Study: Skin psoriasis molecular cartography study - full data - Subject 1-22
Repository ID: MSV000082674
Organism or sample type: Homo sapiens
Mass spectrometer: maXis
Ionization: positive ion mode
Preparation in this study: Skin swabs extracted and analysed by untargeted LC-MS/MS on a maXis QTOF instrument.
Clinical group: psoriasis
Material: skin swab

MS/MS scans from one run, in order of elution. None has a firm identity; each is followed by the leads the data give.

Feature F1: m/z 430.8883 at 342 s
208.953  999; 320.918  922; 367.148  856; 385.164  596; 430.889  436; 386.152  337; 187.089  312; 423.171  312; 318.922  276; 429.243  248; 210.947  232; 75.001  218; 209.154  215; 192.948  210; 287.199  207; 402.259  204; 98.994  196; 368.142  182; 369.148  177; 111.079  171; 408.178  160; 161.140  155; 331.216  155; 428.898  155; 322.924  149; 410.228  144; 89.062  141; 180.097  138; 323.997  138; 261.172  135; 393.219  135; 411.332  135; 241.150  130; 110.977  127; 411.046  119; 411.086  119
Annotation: Likely inorganic or metal-containing ion. A better scan would help confirm this.

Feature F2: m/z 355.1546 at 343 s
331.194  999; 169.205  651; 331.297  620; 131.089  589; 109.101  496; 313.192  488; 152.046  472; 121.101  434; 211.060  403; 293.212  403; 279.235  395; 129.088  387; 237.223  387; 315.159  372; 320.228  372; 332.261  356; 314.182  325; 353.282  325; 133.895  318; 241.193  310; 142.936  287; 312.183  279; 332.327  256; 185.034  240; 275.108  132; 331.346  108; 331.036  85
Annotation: Small ions: 121.101 C9H13+, 109.101 C8H13+.

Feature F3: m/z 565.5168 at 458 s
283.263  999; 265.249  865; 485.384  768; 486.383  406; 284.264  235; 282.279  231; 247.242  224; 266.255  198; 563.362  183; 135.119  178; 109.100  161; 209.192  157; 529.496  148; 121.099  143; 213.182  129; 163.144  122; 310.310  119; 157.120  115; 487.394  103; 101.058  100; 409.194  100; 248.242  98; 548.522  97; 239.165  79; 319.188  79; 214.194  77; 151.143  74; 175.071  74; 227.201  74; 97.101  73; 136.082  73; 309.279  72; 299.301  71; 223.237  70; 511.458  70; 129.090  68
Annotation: The ion is C36H69O4+. Some main peaks are unassigned, so the spectrum may be mixed.

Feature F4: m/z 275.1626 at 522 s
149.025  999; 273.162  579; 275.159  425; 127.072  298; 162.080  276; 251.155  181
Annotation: Ion formula probably C17H23O3+. This ion alone may not settle the call.

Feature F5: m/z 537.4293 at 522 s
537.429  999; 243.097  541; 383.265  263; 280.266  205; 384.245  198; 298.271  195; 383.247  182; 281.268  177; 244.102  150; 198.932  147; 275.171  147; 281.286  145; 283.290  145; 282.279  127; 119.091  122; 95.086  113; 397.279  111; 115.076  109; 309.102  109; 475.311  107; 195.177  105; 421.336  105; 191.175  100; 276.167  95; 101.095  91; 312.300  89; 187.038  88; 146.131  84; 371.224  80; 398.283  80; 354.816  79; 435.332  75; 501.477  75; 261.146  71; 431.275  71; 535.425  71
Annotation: Small ions: 115.076 C6H11O2+, 95.086 C7H11+.

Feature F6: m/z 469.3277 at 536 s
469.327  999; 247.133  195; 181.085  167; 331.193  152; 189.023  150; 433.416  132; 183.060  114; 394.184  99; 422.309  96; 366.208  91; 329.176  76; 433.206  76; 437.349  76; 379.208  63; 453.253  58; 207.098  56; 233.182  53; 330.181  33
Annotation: Ion formula probably C30H45O4+. A better scan would help confirm this.
